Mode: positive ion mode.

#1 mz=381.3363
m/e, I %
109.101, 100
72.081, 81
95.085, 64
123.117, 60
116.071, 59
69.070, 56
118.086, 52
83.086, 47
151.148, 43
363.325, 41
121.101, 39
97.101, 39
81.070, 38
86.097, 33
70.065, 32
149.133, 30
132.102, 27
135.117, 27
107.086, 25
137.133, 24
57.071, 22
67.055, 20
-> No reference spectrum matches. Formula: undetermined. Neutral losses: H2O to 363.325. Small ions: 151.148 C11H19+, 149.133 C11H17+, 137.133 C10H17+, 135.117 C10H15+, 132.102 C6H14NO2+, 123.117 C9H15+, 121.101 C9H13+, 118.086 C5H12NO2+, 116.071 C5H10NO2+, 109.101 C8H13+, 107.086 C8H11+, 97.101 C7H13+, 95.085 C7H11+, 86.097 C5H12N+, 83.086 C6H11+, 81.070 C6H9+, 72.081 C4H10N+, 70.065 C4H8N+, 69.070 C5H9+, 67.055 C5H7+, 57.071 C4H9+. Often a marker: 86.097 (leucine or isoleucine immonium), 70.065 (proline immonium); isomers are possible. Observed at 329 s.

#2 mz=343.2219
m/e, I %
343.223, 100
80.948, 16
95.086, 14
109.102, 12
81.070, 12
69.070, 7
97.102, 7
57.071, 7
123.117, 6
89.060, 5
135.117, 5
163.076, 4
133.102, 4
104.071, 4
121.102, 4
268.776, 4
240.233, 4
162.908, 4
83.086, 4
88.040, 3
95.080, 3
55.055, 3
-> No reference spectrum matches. Formula: undetermined. Small ions: 135.117 C10H15+, 133.102 C10H13+, 123.117 C9H15+, 121.102 C9H13+, 109.102 C8H13+, 104.071 C4H10NO2+, 97.102 C7H13+, 95.086 C7H11+, 89.060 C4H9O2+, 88.040 C3H6NO2+, 83.086 C6H11+, 81.070 C6H9+, 69.070 C5H9+, 57.071 C4H9+, 55.055 C4H7+. Often a marker: 89.060 (polyethylene glycol unit); isomers are possible. Observed at 316 s.

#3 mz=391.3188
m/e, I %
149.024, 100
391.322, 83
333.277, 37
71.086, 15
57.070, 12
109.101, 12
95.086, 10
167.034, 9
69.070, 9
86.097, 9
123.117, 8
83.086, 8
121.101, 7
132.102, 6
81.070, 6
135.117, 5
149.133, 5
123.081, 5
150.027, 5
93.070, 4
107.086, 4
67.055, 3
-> Ion formula probably C25H43O3+. This scan alone may not settle the call. Observed at 307 s.

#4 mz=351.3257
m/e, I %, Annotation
109.101, 100, C8H13+
95.086, 43, C7H11+
123.117, 35, C9H15+
85.065, 31, C5H9O+
151.148, 30, C11H19+
69.070, 27, C5H9+
81.070, 26, C6H9+
83.086, 24, C6H11+
97.101, 15, C7H13+
137.133, 14, C10H17+
135.117, 12, C10H15+
57.070, 11, C4H9+
191.180, 10, C14H23+
121.101, 10, C9H13+
111.117, 10, C8H15+
149.133, 10, C11H17+
67.055, 9, C5H7+
71.086, 5, C5H11+
107.086, 5, C8H11+
85.101, 4, C6H13+
127.112, 4, 
55.055, 4, 
-> Likely formula C23H42O2 ([M+H]+, ion C23H43O2+). Observed at 339 s.

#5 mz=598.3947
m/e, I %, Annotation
199.133, 100, C11H19O3+
124.087, 45, 
109.101, 36, C8H13+
181.123, 31, C11H17O2+
57.070, 30, C4H9+
497.280, 27, 
123.053, 24, 
95.086, 24, C7H11+
73.029, 23, C3H5O2+
89.060, 23, 
59.050, 23, C3H7O+
498.284, 22, C26H42O9+•
167.107, 21, C10H15O2+
69.070, 18, C5H9+
185.117, 18, C10H17O3+
121.101, 18, C9H13+
125.096, 18, C8H13O+
383.241, 17, C21H35O6+
59.061, 17, 
123.117, 17, C9H15+
101.071, 17, 
107.085, 16, C8H11+
-> Ion formula probably C32H56NO9+. Class: Macrolides and analogues. Observed at 331 s.

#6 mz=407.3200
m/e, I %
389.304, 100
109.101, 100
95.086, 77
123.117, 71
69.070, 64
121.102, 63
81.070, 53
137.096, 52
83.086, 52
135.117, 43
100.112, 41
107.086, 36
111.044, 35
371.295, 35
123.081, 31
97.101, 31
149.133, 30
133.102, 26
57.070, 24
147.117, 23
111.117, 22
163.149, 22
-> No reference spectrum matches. Formula: undetermined. Small ions: 163.149 C12H19+, 149.133 C11H17+, 147.117 C11H15+, 137.096 C9H13O+, 135.117 C10H15+, 133.102 C10H13+, 123.117 C9H15+, 121.102 C9H13+, 111.117 C8H15+, 109.101 C8H13+, 107.086 C8H11+, 100.112 C6H14N+, 97.101 C7H13+, 95.086 C7H11+, 83.086 C6H11+, 81.070 C6H9+, 69.070 C5H9+, 57.070 C4H9+. Observed at 304 s.

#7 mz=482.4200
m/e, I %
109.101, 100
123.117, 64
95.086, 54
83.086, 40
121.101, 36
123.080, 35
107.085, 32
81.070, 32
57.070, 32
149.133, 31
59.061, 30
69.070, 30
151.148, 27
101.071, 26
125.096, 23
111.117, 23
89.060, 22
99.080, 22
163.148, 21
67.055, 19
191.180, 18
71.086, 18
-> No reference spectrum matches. Formula candidates: C29H56NO4+ 0.82. If C29H56NO4+: assigned ions: 191.180 C14H23+, 163.148 C12H19+, 151.148 C11H19+, 149.133 C11H17+, 125.096 C8H13O+, 123.117 C9H15+, 123.080 C8H11O+, 121.101 C9H13+, 111.117 C8H15+, 109.101 C8H13+, 107.085 C8H11+, 99.080 C6H11O+, 95.086 C7H11+, 83.086 C6H11+, 81.070 C6H9+, 71.086 C5H11+, 69.070 C5H9+, 67.055 C5H7+, 57.070 C4H9+. Observed at 330 s.

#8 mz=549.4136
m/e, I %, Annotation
549.415, 100, precursor
109.101, 25, C8H13+
531.404, 22, C33H55O5+ loss of H2O
95.085, 18, C7H11+
123.080, 16, C8H11O+
69.070, 14, C5H9+
123.117, 12, C9H15+
107.086, 10, C8H11+
101.071, 10, 
59.061, 10, 
81.070, 9, C6H9+
119.085, 6, C9H11+
447.346, 6, C28H47O4+
93.070, 6, C7H9+
83.086, 5, C6H11+
121.101, 5, C9H13+
59.050, 5, C3H7O+
55.055, 4, C4H7+
135.117, 4, C10H15+
133.101, 4, C10H13+
140.068, 4, 
125.096, 4, C8H13O+
-> Ion formula probably C33H57O6+. Observed at 317 s.
Structure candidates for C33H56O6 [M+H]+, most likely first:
- CC(C)CCCC(C)C1CCC2C3CC=C4CC(O)(C5OC(CO)C(O)C(O)C5O)CCC4(C)C3CCC12C (0.14)
- cholesteryl galactoside, CC(C)CCCC(C)C1CCC2C3CC=C4CC(OC5OC(CO)C(O)C(O)C5O)CCC4(C)C3CCC12C (0.08)
- something else (0.78)

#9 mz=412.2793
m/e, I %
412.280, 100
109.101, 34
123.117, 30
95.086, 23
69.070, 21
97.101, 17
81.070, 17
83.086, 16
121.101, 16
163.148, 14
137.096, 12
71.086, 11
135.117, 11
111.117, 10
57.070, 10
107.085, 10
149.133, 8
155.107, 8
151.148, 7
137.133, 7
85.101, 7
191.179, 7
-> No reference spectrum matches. Formula candidates: C21H38N3O5+ 0.27. Small ions: 163.148 C12H19+, 155.107 C9H15O2+, 151.148 C11H19+, 149.133 C11H17+, 137.133 C10H17+, 135.117 C10H15+, 123.117 C9H15+, 121.101 C9H13+, 111.117 C8H15+, 109.101 C8H13+, 107.085 C8H11+, 97.101 C7H13+, 95.086 C7H11+, 85.101 C6H13+, 83.086 C6H11+, 81.070 C6H9+, 71.086 C5H11+, 69.070 C5H9+, 57.070 C4H9+. Observed at 315 s.

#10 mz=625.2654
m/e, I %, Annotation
625.266, 100, precursor
538.258, 54, 
565.244, 32, C33H33N4O5+ loss of C2H4O2
109.101, 23, C8H13+
101.071, 22, C4H9N2O+
521.252, 19, 
465.228, 19, 
451.214, 19, 
493.259, 19, 
607.256, 18, C35H35N4O6+ loss of H2O
95.086, 18, C7H11+
545.401, 16, 
59.061, 16, C2H7N2+
121.101, 15, C9H13+
503.245, 15, 
547.234, 15, C33H31N4O4+ loss of C2H6O3
81.070, 14, C6H9+
123.117, 14, C9H15+
83.086, 13, C6H11+
566.248, 13, 
466.235, 13, 
135.116, 11, C10H15+
-> Ion formula probably C35H37N4O7+. Observed at 322 s.

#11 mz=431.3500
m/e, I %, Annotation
431.353, 100, precursor
413.303, 34, 
414.307, 34, 
69.070, 31, C5H9+
81.070, 29, C6H9+
95.086, 26, C7H11+
123.042, 20, 
109.101, 18, C8H13+
83.086, 17, C6H11+
57.070, 16, C4H9+
165.091, 13, C10H13O2+
119.086, 12, C9H11+
135.117, 12, C10H15+
97.101, 11, C7H13+
111.080, 11, C7H11O+
123.117, 10, C9H15+
275.274, 10, C20H35+
395.294, 10, 
107.086, 9, C8H11+
121.101, 6, C9H13+
71.086, 6, C5H11+
55.055, 6, C4H7+
-> Composition C28H47O3+; not identified further. This scan alone may not settle the call. Observed at 331 s.

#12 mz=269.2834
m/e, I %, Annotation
69.070, 100, C5H9+
83.086, 86, C6H11+
97.101, 77, C7H13+
57.070, 55, C4H9+
81.070, 50, C6H9+
95.086, 48, C7H11+
55.055, 40, C4H7+
111.117, 39, C8H15+
219.211, 34, 
71.086, 33, C5H11+
135.117, 33, 
121.101, 29, 
109.101, 28, C8H13+
149.133, 26, 
237.220, 25, 
107.086, 22, 
67.055, 21, C5H7+
93.070, 20, 
123.117, 18, C9H15+
97.065, 18, 
85.101, 14, C6H13+
163.148, 12, 
-> A weak lead: FOH 18:1, C18H36O, [M+H]+. Observed at 300 s.

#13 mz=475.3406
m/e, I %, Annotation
475.341, 100, precursor
95.086, 25, C7H11+
81.070, 18, C6H9+
109.101, 18, C8H13+
121.101, 16, C9H13+
83.086, 13, C6H11+
107.086, 13, C8H11+
123.117, 13, C9H15+
147.117, 12, C11H15+
149.133, 12, C11H17+
133.101, 11, C10H13+
93.070, 11, C7H9+
135.117, 11, C10H15+
119.086, 10, C9H11+
69.070, 10, C5H9+
387.323, 9, 
189.164, 9, C14H21+
57.070, 8, C4H9+
137.133, 5, C10H17+
175.148, 5, C13H19+
123.080, 4, C8H11O+
145.101, 4, C11H13+
-> Ion formula probably C29H47O5+. Observed at 306 s.

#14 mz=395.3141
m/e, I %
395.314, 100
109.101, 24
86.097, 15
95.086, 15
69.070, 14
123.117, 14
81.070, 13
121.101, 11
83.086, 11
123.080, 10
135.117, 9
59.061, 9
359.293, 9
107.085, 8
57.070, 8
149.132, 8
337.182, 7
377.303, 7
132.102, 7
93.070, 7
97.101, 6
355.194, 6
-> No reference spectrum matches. Formula: undetermined. Neutral losses: H2O to 377.303, 2 H2O to 359.293. Small ions: 149.132 C11H17+, 135.117 C10H15+, 123.117 C9H15+, 121.101 C9H13+, 109.101 C8H13+, 107.085 C8H11+, 97.101 C7H13+, 95.086 C7H11+, 93.070 C7H9+, 86.097 C5H12N+, 83.086 C6H11+, 81.070 C6H9+, 69.070 C5H9+, 59.061 C2H7N2+, 57.070 C4H9+. Often a marker: 86.097 (leucine or isoleucine immonium); isomers are possible. Observed at 290 s.

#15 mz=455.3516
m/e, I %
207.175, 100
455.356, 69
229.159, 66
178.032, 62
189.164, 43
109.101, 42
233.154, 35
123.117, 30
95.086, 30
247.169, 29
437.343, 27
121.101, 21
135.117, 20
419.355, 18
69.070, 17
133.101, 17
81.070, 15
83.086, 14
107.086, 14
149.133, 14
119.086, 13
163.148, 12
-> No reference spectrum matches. Formula: undetermined. Neutral losses: H2O to 437.343. Small ions: 163.148 C12H19+, 149.133 C11H17+, 135.117 C10H15+, 133.101 C10H13+, 123.117 C9H15+, 121.101 C9H13+, 119.086 C9H11+, 109.101 C8H13+, 107.086 C8H11+, 95.086 C7H11+, 83.086 C6H11+, 81.070 C6H9+, 69.070 C5H9+. Observed at 307 s.

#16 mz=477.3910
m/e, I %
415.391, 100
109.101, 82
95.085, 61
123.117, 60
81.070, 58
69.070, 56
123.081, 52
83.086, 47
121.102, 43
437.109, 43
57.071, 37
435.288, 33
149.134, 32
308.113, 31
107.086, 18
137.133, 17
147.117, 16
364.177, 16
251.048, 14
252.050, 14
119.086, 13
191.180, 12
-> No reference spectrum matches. Formula candidates: C28H54NaO4+ 0.08. Small ions: 147.117 C11H15+, 137.133 C10H17+, 123.117 C9H15+, 123.081 C8H11O+, 121.102 C9H13+, 119.086 C9H11+, 109.101 C8H13+, 107.086 C8H11+, 95.085 C7H11+, 83.086 C6H11+, 81.070 C6H9+, 69.070 C5H9+, 57.071 C4H9+. Observed at 340 s.

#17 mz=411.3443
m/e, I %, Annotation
123.117, 100, C9H15+
109.101, 77, C8H13+
69.070, 70, C5H9+
95.086, 69, C7H11+
97.101, 48, C7H13+
83.086, 47, C6H11+
121.101, 38, C9H13+
111.117, 36, C8H15+
155.107, 36, C9H15O2+
163.148, 35, C12H19+
57.070, 35, C4H9+
137.096, 33, C9H13O+
81.070, 33, C6H9+
347.331, 33, C24H43O+ loss of CH2O2 + H2O
375.326, 30, C25H43O2+ loss of 2 H2O
135.117, 28, C10H15+
71.086, 26, C5H11+
107.086, 26, C8H11+
149.133, 21, C11H17+
151.148, 21, C11H19+
137.132, 20, C10H17+
111.080, 19, C7H11O+
-> Likely formula C25H46O4 ([M+H]+, ion C25H47O4+). Observed at 316 s.

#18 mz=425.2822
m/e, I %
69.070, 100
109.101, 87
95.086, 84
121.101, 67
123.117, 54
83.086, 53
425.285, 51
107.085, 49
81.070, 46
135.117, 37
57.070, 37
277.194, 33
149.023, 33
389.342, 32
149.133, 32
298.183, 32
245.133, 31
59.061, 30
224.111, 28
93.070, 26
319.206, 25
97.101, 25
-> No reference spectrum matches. Formula candidates: C23H41N2O3S+ 0.33. Small ions: 149.133 C11H17+, 135.117 C10H15+, 123.117 C9H15+, 121.101 C9H13+, 109.101 C8H13+, 107.085 C8H11+, 97.101 C7H13+, 95.086 C7H11+, 93.070 C7H9+, 83.086 C6H11+, 81.070 C6H9+, 69.070 C5H9+, 59.061 C2H7N2+, 57.070 C4H9+. Observed at 309 s.

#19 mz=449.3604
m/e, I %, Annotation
449.362, 100, precursor
109.101, 41, C8H13+
123.117, 25, C9H15+
69.070, 24, C5H9+
431.352, 21, C28H47O3+ loss of H2O
95.086, 21, C7H11+
81.070, 16, C6H9+
137.096, 15, C9H13O+
83.086, 15, C6H11+
121.101, 14, C9H13+
107.086, 13, C8H11+
149.133, 12, C11H17+
135.117, 11, C10H15+
137.132, 11, C10H17+
123.081, 11, C8H11O+
111.117, 6, C8H15+
97.101, 6, C7H13+
57.070, 5, C4H9+
71.086, 5, C5H11+
151.149, 5, C11H19+
55.055, 4, C4H7+
163.148, 4, C12H19+
-> Likely formula C28H48O4 ([M+H]+, ion C28H49O4+). This scan alone may not settle the call. Observed at 330 s.
Structure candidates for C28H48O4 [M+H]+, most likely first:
- CC(C)C(C)CCC(C)C1CCC2C3C(CCC12C)C1(C)CCC(O)CC1(O)C3C(=O)O (0.05)
- CC(C)C(C)CCC(C)C1CCC2C(CC(=O)O)C(C3(C)CCC(O)CC3=O)CCC12C (0.04)
- CC(C)C(C)CCC(C)C1CCC2C3CC(=O)OC4(O)CC(O)CCC4(C)C3CCC12C (in silico) (0.03)
- something else (0.88)

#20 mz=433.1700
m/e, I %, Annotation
283.067, 100, C9H15O10+
127.990, 72, 
177.128, 49, C12H17O+
415.320, 43, 
119.086, 40, C9H11+
259.090, 40, 
154.069, 39, 
57.070, 38, C4H9+
109.101, 36, C8H13+
69.070, 33, C5H9+
73.011, 33, 
107.086, 32, C8H11+
123.117, 31, C9H15+
166.069, 31, 
95.086, 31, C7H11+
121.101, 28, C9H13+
202.009, 28, 
415.160, 27, C19H27O10+ loss of H2O
135.117, 26, C10H15+
97.065, 24, C6H9O+
81.070, 23, C6H9+
123.081, 23, C8H11O+
-> Tentatively osmanthuside H, OCC1(O)COC(OCC2OC(OCCc3ccc(O)cc3)C(O)C(O)C2O)C1O or a related isomer (C19H28O11, [M+H]+). Observed at 304 s.
Structure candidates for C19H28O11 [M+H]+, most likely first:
- osmanthuside H, OCC1(O)COC(OCC2OC(OCCc3ccc(O)cc3)C(O)C(O)C2O)C1O (0.44)
- something else (0.56)

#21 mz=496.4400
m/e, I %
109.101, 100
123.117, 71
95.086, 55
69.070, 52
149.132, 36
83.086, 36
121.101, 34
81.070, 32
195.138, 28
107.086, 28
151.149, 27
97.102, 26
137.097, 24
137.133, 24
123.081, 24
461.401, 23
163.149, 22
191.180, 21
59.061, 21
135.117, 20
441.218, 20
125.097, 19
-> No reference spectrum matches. Formula: undetermined. Small ions: 163.149 C12H19+, 151.149 C11H19+, 149.132 C11H17+, 137.133 C10H17+, 137.097 C9H13O+, 135.117 C10H15+, 125.097 C8H13O+, 123.117 C9H15+, 123.081 C8H11O+, 121.101 C9H13+, 109.101 C8H13+, 107.086 C8H11+, 97.102 C7H13+, 95.086 C7H11+, 83.086 C6H11+, 81.070 C6H9+, 69.070 C5H9+, 59.061 C2H7N2+. Observed at 335 s.

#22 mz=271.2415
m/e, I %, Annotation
271.242, 100, precursor
57.070, 80, C4H9+
109.101, 54, C8H13+
95.086, 49, C7H11+
69.070, 44, C5H9+
81.070, 44, C6H9+
123.117, 34, C9H15+
127.112, 34, 
83.086, 27, C6H11+
107.086, 24, C8H11+
121.101, 24, C9H13+
173.132, 23, C13H17+ loss of C7H14
147.116, 23, C11H15+
67.055, 21, C5H7+
159.117, 21, C12H15+
215.179, 20, C16H23+ loss of C4H8
161.132, 20, C12H17+
97.101, 19, C7H13+
135.117, 19, C10H15+
119.086, 18, C9H11+
149.133, 17, C11H17+
71.086, 16, C5H11+
-> Composition C20H31+; not identified further. This scan alone may not settle the call. Observed at 292 s.

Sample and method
Source given for the study: environmental samples
MS platform: Q Exactive
Study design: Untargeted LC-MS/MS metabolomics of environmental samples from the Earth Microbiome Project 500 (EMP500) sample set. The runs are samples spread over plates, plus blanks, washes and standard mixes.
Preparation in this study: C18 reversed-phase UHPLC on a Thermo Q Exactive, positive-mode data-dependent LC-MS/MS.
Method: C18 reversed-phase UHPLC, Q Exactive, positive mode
Title: EMP 500 Metabolomics
Tags: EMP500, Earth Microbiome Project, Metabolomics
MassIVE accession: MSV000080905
